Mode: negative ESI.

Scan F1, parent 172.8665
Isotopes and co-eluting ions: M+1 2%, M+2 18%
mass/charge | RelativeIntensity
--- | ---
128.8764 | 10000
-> Reads as inorganic or metal-containing ion. Retention time: 696 s. CE 30.

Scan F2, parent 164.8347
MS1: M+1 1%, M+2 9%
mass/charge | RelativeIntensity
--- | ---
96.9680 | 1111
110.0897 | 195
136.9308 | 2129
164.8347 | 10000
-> Reads as inorganic or metal-containing ion. This scan alone may not settle the call. Retention time: 697 s. CE 30.

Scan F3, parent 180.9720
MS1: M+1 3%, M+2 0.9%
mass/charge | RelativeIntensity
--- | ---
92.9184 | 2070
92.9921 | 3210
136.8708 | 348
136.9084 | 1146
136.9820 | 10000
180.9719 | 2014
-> Reads as inorganic or metal-containing ion. Retention time: 696 s. CE 30.

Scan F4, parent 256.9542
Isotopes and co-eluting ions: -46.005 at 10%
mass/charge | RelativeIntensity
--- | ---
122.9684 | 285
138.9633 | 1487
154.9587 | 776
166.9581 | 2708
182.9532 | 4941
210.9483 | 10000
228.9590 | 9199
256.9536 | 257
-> Reads as inorganic or metal-containing ion. Retention time: 697 s. CE 30.

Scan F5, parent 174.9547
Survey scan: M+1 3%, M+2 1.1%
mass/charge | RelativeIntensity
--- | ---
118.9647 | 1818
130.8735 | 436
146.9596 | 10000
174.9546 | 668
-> Reads as calcium adduct ion (CaC3H3O6-). Retention time: 697 s. CE 30.

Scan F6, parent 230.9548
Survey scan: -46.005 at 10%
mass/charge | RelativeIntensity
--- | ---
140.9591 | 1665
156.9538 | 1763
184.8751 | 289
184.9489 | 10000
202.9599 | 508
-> Reads as inorganic or metal-containing ion. Retention time: 698 s. CE 30.

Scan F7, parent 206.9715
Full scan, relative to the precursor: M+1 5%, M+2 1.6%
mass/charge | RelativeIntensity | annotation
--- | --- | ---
75.0016 | 410 | 
118.9914 | 4160 | C2F5- (C2O4 lost)
160.9467 | 232 | 
162.9813 | 10000 | C3F5O2- (CO2 lost)
206.9715 | 2693 | C4F5O4- (precursor)
-> Ion C4F5O4-, likely [M-H]- of C4HF5O4; structure open. This scan alone may not settle the call. Retention time: 698 s. CE 30.

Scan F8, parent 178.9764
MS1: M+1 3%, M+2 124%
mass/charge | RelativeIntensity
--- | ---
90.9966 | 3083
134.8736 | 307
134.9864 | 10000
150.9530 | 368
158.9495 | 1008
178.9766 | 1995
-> Reads as inorganic or metal-containing ion. Retention time: 699 s. CE 30.

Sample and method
Sample origin: Homo sapiens
MS platform: Thermo Q Exactive Plus Orbitrap
Study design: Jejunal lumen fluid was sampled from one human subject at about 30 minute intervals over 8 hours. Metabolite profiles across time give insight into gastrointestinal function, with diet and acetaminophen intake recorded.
Sample: material: jejunum lumen supernatant; method: HILIC, negative mode; time: time point 2; factor: Time point 2
Title: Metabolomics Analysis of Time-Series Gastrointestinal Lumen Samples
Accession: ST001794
